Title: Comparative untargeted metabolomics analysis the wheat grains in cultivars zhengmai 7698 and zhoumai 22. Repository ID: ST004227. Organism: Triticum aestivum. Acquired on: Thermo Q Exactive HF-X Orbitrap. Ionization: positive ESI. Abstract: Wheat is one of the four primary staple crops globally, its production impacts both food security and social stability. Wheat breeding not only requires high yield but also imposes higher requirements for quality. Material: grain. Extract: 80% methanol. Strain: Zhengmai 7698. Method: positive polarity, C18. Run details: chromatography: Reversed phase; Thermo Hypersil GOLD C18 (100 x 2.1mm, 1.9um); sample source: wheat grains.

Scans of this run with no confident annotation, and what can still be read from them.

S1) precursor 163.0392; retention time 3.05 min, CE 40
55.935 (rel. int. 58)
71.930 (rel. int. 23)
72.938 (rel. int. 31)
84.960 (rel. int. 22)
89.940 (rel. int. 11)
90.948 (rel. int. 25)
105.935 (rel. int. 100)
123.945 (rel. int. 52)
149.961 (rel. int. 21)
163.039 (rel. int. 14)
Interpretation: Reads as inorganic or metal-containing ion. (p = 0.80) The spectrum may be mixed.

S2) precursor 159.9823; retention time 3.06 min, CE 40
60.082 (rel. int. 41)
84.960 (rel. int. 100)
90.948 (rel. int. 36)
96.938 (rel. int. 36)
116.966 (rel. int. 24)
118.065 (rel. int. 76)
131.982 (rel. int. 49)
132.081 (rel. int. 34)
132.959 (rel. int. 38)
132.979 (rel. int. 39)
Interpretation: Unassigned. The spectrum may be mixed.

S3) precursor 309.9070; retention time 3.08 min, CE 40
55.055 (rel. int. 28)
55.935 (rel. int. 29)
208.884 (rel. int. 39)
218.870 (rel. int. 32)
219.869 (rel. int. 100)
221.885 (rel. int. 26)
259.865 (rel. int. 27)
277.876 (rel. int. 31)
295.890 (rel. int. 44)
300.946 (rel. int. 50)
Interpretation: Reads as inorganic or metal-containing ion. (p = 0.65) The spectrum may be mixed.

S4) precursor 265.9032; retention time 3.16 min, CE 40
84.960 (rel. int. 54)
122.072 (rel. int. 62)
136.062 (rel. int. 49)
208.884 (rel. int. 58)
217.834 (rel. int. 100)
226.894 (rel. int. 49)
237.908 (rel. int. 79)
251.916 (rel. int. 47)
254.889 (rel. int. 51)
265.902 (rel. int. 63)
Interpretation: Reads as inorganic or metal-containing ion. (p = 0.80) The spectrum may be mixed.

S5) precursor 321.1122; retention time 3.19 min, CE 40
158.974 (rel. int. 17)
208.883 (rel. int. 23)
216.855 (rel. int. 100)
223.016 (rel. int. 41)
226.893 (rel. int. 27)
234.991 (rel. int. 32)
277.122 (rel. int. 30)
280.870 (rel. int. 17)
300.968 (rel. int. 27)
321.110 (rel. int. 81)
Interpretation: Mass differences fit CO2 to 277.122.

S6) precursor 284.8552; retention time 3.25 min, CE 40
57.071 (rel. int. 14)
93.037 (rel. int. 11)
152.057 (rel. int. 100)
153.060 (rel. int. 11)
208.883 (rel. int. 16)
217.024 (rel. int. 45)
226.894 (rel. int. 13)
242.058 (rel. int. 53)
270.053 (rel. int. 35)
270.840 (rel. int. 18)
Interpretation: Low-mass fragments fit 57.071 C4H9+. The spectrum may be mixed.

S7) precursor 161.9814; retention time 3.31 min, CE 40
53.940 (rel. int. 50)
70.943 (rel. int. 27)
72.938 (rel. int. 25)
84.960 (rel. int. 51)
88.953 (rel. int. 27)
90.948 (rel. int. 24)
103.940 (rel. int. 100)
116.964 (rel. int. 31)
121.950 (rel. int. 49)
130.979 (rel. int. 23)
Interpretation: Reads as inorganic or metal-containing ion. (p = 0.80)

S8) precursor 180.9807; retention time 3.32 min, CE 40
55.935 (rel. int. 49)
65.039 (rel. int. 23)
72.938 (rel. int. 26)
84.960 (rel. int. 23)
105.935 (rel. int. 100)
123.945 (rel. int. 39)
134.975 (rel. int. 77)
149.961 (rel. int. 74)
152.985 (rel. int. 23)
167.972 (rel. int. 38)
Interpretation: Reads as inorganic or metal-containing ion. (p = 0.80) The spectrum may be mixed.
